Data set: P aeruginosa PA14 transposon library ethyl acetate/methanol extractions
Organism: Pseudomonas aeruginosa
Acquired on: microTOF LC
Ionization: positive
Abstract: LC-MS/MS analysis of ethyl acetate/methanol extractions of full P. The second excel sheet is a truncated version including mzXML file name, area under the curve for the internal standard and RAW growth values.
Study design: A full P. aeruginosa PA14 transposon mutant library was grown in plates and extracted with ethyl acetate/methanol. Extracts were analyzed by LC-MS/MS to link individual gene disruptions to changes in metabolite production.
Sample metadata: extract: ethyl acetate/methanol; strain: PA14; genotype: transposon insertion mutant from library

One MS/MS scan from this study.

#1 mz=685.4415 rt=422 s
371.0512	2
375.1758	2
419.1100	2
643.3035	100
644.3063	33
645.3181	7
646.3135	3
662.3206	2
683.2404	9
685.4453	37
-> Tentative composition C42H63NaO4P+. Another ion of the same compound would help confirm this. Much of the strong signal is not assigned to this ion.
